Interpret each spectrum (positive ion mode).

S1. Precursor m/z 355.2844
60-100% at m/z 263.2371 [C18H31O+ (loss of C3H8O3)]; 95.0856 [C7H11+]; 245.2265 [C18H29+]; 81.0700 [C6H9+]; 337.2737 [C21H37O3+ (loss of H2O)].
25-60% at m/z 109.1013 [C8H13+]; 67.0544 [C5H7+]; 123.1169 [C9H15+]; 121.1013; 83.0856 [C6H11+]; 69.0700 [C5H9+]; 97.1013 [C7H13+]; 161.1326 [C12H17+]; 149.1326 [C11H17+]; 135.1169 [C10H15+]; 163.1482 [C12H19+].
5-25% at m/z 133.1013; 175.1483 [C13H19+]; 355.2835 [precursor]; 107.0857 [C8H11+]; 147.1169 [C11H15+]; 93.0700 [C7H9+]; 137.1325 [C10H17+]; 57.0702 [C4H9+]; 119.0856 [C9H11+]; 55.0546 [C4H7+]; 151.1482 [C11H19+]; 165.1639 [C12H21+].
Assignment: Ion C21H39O4+, likely [M+H]+ of C21H38O4; structure open. Estimated probability 0.97. Retention time: 7.5 min.

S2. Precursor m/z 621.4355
60-100% at m/z 293.2112 [C18H29O3+]; 137.0598 [C8H9O2+]; 71.0857 [C5H11+]; 585.4146 [C36H57O6+ (loss of 2 H2O)].
25-60% at m/z 99.0805 [C6H11O+]; 399.2892 [C26H39O3+]; 81.0700 [C6H9+]; 109.0649 [C7H9O+]; 315.1934; 229.1585 [C16H21O+]; 285.2216 [C20H29O+]; 417.3000 [C26H41O4+]; 487.3419 [C30H47O5+]; 433.3097; 329.1729; 603.4324; 189.1275 [C13H17O+]; 567.4047 [C36H55O5+ (loss of 3 H2O)]; 469.3306; 95.0855 [C7H11+]; 139.0755 [C8H11O2+].
5-25% at m/z 271.1232; 381.2787; 201.1641 [C15H21+]; 235.2059 [C16H27O+]; 319.2268 [C20H31O3+]; 93.0700 [C7H9+]; 175.1482 [C13H19+].
Assignment: Ion formula probably C36H61O8+. This ion alone may not settle the call. Estimated probability 0.58. Retention time: 7.5 min.

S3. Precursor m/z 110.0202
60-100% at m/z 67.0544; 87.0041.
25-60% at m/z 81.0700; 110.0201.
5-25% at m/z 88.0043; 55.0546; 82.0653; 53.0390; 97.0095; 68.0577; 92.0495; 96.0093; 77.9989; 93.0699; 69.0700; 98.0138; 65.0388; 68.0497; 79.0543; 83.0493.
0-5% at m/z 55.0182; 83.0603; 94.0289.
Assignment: Reads as magnesium adduct ion (MgC2H4N3O+). A better scan would help confirm this. Estimated probability 0.89. Retention time: 7.7 min.

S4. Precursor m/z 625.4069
60-100% at m/z 625.4063 [precursor]; 333.2036 [C18H30NaO4+]; 315.1931 [C18H28NaO3+].
25-60% at m/z 347.1829 [C18H28NaO5+]; 329.1723 [C18H26NaO4+].
5-25% at m/z 607.3970 [C36H56NaO6+ (loss of H2O)]; 331.1880 [C18H28NaO4+]; 334.2069; 316.1965; 437.3023 [C27H42NaO3+]; 348.1860; 313.1774 [C18H26NaO3+].
0-5% at m/z 608.4016; 314.1811.
Assignment: Ion C36H58NaO7+, likely [M+Na]+ of C36H58O7; structure open. A better scan would help confirm this. Estimated probability 0.71. Retention time: 7.7 min.

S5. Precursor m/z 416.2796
60-100% at m/z 81.0700 [C6H9+]; 95.0856 [C7H11+]; 58.0655 [C3H8N+].
25-60% at m/z 398.2693 [C25H36NO3+ (loss of H2O)]; 67.0544 [C5H7+]; 155.0105; 200.0919 [C9H14NO4+]; 109.1013 [C8H13+]; 279.2317 [C18H31O2+]; 69.0700 [C5H9+]; 119.0855 [C9H11+]; 97.0648 [C6H9O+]; 134.0965 [C9H12N+]; 123.1168 [C9H15+]; 312.1706; 83.0856 [C6H11+]; 416.2819 [precursor].
5-25% at m/z 263.2366 [C18H31O+]; 120.0445 [C7H6NO+]; 161.1325 [C12H17+]; 137.1326 [C10H17+]; 93.0699 [C7H9+]; 121.1012; 105.0699 [C8H9+]; 143.0813; 87.0440 [C4H7O2+]; 380.2613; 147.1168 [C11H15+].
Assignment: Composition C25H38NO4+; not identified further. A better scan would help confirm this. Estimated probability 0.96. Retention time: 7.7 min.

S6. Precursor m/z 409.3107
60-100% at m/z 409.3103 [precursor].
25-60% at m/z 267.1744 [C19H23O+].
5-25% at m/z 69.0700 [C5H9+]; 213.1273 [C15H17O+]; 71.0856 [C5H11+]; 321.2209 [C23H29O+ (loss of C5H12O)]; 195.1169 [C15H15+]; 391.2997 [C28H39O+ (loss of H2O)]; 105.0335 [C7H5O+]; 309.2211 [C22H29O+]; 284.1769 [C19H24O2+•]; 83.0855 [C6H11+]; 295.2055 [C21H27O+]; 95.0856 [C7H11+]; 81.0699 [C6H9+]; 107.0855 [C8H11+]; 185.1323 [C14H17+]; 285.1843 [C19H25O2+].
0-5% at m/z 367.2243; 223.1481 [C17H19+]; 177.0523; 307.2053 [C22H27O+]; 173.0963 [C12H13O+]; 251.1793 [C19H23+]; 249.1638 [C19H21+]; 265.1586 [C19H21O+]; 197.1324 [C15H17+]; 227.1431 [C16H19O+].
Assignment: Composition C28H41O2+; not identified further. A better scan would help confirm this. Estimated probability 0.93. Retention time: 7.8 min.

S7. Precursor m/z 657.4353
60-100% at m/z 657.4318 [precursor]; 137.0598 [C8H9O2+]; 291.1956 [C18H27O3+].
25-60% at m/z 109.0649 [C7H9O+].
5-25% at m/z 121.1012; 81.0700 [C6H9+]; 293.2115 [C18H29O3+]; 347.2194 [C19H32NaO4+]; 93.0700 [C7H9+]; 163.1117 [C11H15O+]; 639.4252 [C37H60NaO7+ (loss of H2O)]; 107.0856 [C8H11+]; 135.1169 [C10H15+]; 95.0856 [C7H11+]; 119.0856 [C9H11+]; 147.1169 [C11H15+]; 273.1850 [C18H25O2+]; 165.1274 [C11H17O+]; 333.2034 [C18H30NaO4+]; 315.1929 [C18H28NaO3+]; 79.0543 [C6H7+]; 109.1012 [C8H13+]; 133.1013; 145.1013 [C11H13+]; 67.0544 [C5H7+]; 105.0699 [C8H9+]; 159.1169 [C12H15+]; 123.0805 [C8H11O+].
Assignment: Ion C37H62NaO8+, likely [M+Na]+ of C37H62O8; structure open. A better scan would help confirm this. Estimated probability 0.80. Retention time: 7.8 min.

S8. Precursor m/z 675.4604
60-100% at m/z 291.1956 [C18H27O3+]; 137.0598 [C8H9O2+].
25-60% at m/z 109.0649 [C7H9O+]; 163.1118 [C11H15O+]; 121.1012.
5-25% at m/z 93.0699 [C7H9+]; 81.0699 [C6H9+]; 273.1850 [C18H25O2+]; 107.0856 [C8H11+]; 135.1169 [C10H15+]; 95.0856 [C7H11+]; 79.0543 [C6H7+]; 119.0856 [C9H11+]; 145.1013 [C11H13+]; 292.1988; 123.0805 [C8H11O+]; 165.0911 [C10H13O2+]; 161.1325 [C12H17+]; 147.1168 [C11H15+]; 367.2630 [C25H35O2+]; 133.1013; 105.0700 [C8H9+]; 109.1012 [C8H13+]; 151.0755 [C9H11O2+]; 159.1169 [C12H15+]; 657.4511; 67.0544 [C5H7+]; 149.1326 [C11H17+].
Assignment: Ion formula probably C38H63N2O8+. This ion alone may not settle the call. Estimated probability 0.50. Retention time: 7.8 min.

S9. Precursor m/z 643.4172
60-100% at m/z 643.4168 [precursor].
5-25% at m/z 315.1930 [C18H28NaO3+]; 331.1881 [C18H28NaO4+]; 625.4055; 455.3132 [C27H44NaO4+]; 349.1996 [C18H30NaO5+]; 333.2035 [C18H30NaO4+]; 137.0598 [C8H9O2+].
0-5% at m/z 81.0699 [C6H9+]; 351.2144 [C18H32NaO5+]; 95.0856 [C7H11+]; 607.3959; 293.2117 [C18H29O3+]; 365.1949; 347.1829 [C18H28NaO5+]; 67.0544 [C5H7+]; 109.0648 [C7H9O+]; 335.2589 [C21H35O3+]; 332.1910; 109.1012 [C8H13+]; 306.2793; 317.2083 [C18H30NaO3+]; 335.2185 [C18H32NaO4+]; 93.0698 [C7H9+]; 626.4095; 334.2070; 316.1972; 121.1011.
Assignment: Ion formula probably C36H60NaO8+. A better scan would help confirm this. Estimated probability 0.72. Retention time: 7.8 min.

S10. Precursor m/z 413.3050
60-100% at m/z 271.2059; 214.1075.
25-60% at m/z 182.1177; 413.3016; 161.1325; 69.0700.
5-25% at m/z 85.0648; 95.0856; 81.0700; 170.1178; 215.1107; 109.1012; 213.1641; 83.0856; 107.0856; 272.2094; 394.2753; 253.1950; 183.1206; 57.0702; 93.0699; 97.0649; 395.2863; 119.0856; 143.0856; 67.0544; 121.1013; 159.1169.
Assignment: By mass alone: 170.1178 C9H16NO2+, 161.1325 C12H17+, 159.1169 C12H15+, 143.0856 C11H11+, 119.0856 C9H11+, 109.1012 C8H13+, 107.0856 C8H11+, 97.0649 C6H9O+, 95.0856 C7H11+, 93.0699 C7H9+, 85.0648 C5H9O+, 83.0856 C6H11+, 81.0700 C6H9+, 69.0700 C5H9+, 67.0544 C5H7+, 57.0702 C4H9+. Retention time: 7.8 min.

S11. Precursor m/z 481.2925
60-100% at m/z 481.2923 [precursor].
25-60% at m/z 355.2242 [C21H32NaO3+].
0-5% at m/z 356.2276; 396.2505.
Assignment: Ion C28H42NaO5+, likely [M+Na]+ of C28H42O5; structure open. Class: Prenol lipids. Estimated probability 0.84. Retention time: 7.9 min.
Possible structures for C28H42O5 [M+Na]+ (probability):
Chaxine B, CC(C)C(C)C=CC(C)C1CCC2C(=CC(=O)OC3(C)CCC(O)CC3=O)C(=O)CCC21C: 0.30
CC(C)C(C)C=CC(C)C1CCC2C(=CC(=O)OC3CCC(C)(O)C(=O)C3)C(=O)CCC21C: 0.05
not listed: 0.65

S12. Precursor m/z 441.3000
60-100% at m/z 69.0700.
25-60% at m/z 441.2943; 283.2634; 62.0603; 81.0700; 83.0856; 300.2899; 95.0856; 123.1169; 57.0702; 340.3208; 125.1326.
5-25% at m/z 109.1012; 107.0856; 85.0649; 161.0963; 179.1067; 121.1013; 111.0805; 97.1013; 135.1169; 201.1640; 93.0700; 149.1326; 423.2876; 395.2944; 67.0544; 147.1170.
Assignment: Losses from the precursor: CH2O2 to 395.2944. By mass alone: 149.1326 C11H17+, 147.1170 C11H15+, 135.1169 C10H15+, 125.1326 C9H17+, 123.1169 C9H15+, 111.0805 C7H11O+, 109.1012 C8H13+, 107.0856 C8H11+, 97.1013 C7H13+, 95.0856 C7H11+, 93.0700 C7H9+, 85.0649 C5H9O+, 83.0856 C6H11+, 81.0700 C6H9+, 69.0700 C5H9+, 67.0544 C5H7+, 62.0603 C2H8NO+, 57.0702 C4H9+. Retention time: 7.9 min.

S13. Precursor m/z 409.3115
60-100% at m/z 409.3089 [precursor]; 69.0700 [C5H9+].
25-60% at m/z 173.0963 [C12H13O+]; 83.0856 [C6H11+].
5-25% at m/z 267.1745 [C19H23O+]; 95.0856 [C7H11+]; 137.0599 [C8H9O2+]; 57.0702 [C4H9+]; 171.0805 [C12H11O+]; 391.3002 [C28H39O+ (loss of H2O)]; 81.0700 [C6H9+]; 285.1848 [C19H25O2+]; 265.1589 [C19H21O+]; 107.0856 [C8H11+]; 213.1277 [C15H17O+]; 109.1013 [C8H13+]; 125.1327 [C9H17+]; 191.1069 [C12H15O2+]; 187.1118 [C13H15O+]; 123.1169 [C9H15+]; 121.1013; 93.0700 [C7H9+]; 321.2213 [C23H29O+ (loss of C5H12O)]; 189.0912 [C12H13O2+]; 71.0856 [C5H11+]; 215.1432 [C15H19O+]; 135.1169 [C10H15+]; 283.1695 [C19H23O2+].
Assignment: Ion formula probably C28H41O2+. Estimated probability 0.59. Retention time: 7.9 min.

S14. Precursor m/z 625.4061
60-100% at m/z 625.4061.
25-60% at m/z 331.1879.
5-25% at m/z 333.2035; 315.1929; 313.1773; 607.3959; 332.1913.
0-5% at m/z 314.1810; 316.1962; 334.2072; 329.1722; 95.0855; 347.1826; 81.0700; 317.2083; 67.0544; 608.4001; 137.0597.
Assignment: Losses from the precursor: H2O to 607.3959. By mass alone: 95.0855 C7H11+, 81.0700 C6H9+, 67.0544 C5H7+. Retention time: 8.0 min.

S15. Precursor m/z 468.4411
60-100% at m/z 468.4410 [precursor]; 368.3521 [C23H46NO2+].
25-60% at m/z 311.2944 [C20H39O2+].
5-25% at m/z 102.0914 [C5H12NO+]; 62.0603 [C2H8NO+]; 328.3210 [C20H42NO2+]; 369.3553; 85.0648 [C5H9O+].
0-5% at m/z 312.2979; 123.1169 [C9H15+]; 84.0808 [C5H10N+]; 57.0703 [C4H9+].
Assignment: Likely CCCCCCCCCCCCCCCCCC(=O)OCCN1C(C)(C)CC(O)CC1(C)C or a close isomer (C29H57NO3, [M+H]+). Class: Fatty Acyls. Estimated probability 0.71. Retention time: 8.0 min.
Possible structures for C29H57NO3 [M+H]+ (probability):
CCCCCCCCCCCCCCCCCC(=O)OCCN1C(C)(C)CC(O)CC1(C)C: 0.71
not listed: 0.29

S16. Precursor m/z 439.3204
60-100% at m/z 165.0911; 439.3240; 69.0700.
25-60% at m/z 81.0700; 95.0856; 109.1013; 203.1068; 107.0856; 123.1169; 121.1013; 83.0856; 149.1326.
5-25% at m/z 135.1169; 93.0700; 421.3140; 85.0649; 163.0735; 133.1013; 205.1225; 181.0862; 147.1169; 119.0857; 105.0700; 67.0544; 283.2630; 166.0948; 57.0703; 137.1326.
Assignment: By mass alone: 149.1326 C11H17+, 147.1169 C11H15+, 137.1326 C10H17+, 135.1169 C10H15+, 123.1169 C9H15+, 119.0857 C9H11+, 109.1013 C8H13+, 107.0856 C8H11+, 105.0700 C8H9+, 95.0856 C7H11+, 93.0700 C7H9+, 85.0649 C5H9O+, 83.0856 C6H11+, 81.0700 C6H9+, 69.0700 C5H9+, 67.0544 C5H7+, 57.0703 C4H9+. Retention time: 8.0 min.

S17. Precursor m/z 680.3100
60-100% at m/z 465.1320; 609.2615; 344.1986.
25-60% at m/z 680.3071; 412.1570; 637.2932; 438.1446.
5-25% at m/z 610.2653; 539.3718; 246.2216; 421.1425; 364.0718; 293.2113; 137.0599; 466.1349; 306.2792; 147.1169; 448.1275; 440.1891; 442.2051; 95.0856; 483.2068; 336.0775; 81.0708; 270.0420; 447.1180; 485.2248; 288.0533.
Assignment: By mass alone: 147.1169 C11H15+, 137.0599 C8H9O2+, 95.0856 C7H11+. Retention time: 8.0 min.

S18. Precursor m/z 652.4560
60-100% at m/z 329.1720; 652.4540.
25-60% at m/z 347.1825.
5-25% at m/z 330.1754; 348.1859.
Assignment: Formula candidates: C33H67NO9P+ (score 0.43, explains 100%). Retention time: 8.0 min.

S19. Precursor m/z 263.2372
60-100% at m/z 263.2370 [precursor].
25-60% at m/z 95.0856 [C7H11+]; 81.0699 [C6H9+]; 245.2264 [C18H29+ (loss of H2O)]; 109.1012 [C8H13+]; 67.0544 [C5H7+].
5-25% at m/z 123.1168 [C9H15+]; 121.1012; 133.1012; 93.0699 [C7H9+]; 161.1325 [C12H17+]; 149.1325 [C11H17+]; 147.1169 [C11H15+]; 107.0855 [C8H11+]; 135.1169 [C10H15+]; 119.0856 [C9H11+]; 83.0855 [C6H11+]; 175.1482 [C13H19+ (loss of C5H12O)]; 163.1482 [C12H19+]; 137.1326 [C10H17+]; 69.0700 [C5H9+]; 165.1638 [C12H21+ (loss of C6H10O)]; 57.0702 [C4H9+]; 105.0699 [C8H9+]; 97.1013 [C7H13+]; 151.1481 [C11H19+]; 71.0856 [C5H11+]; 189.1640 [C14H21+ (loss of C4H10O)].
Assignment: Composition C18H31O+; not identified further. Class: Fatty Acyls. Estimated probability 1.00. Retention time: 8.0 min.

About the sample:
Sample origin: Alternaria
Acquired on: Q Exactive
Method: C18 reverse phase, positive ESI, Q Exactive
Material: fungal culture extract
Time: 3 weeks
Extract: ethyl acetate
Dataset: Chemical and Genetic Fungal Diversity
Repository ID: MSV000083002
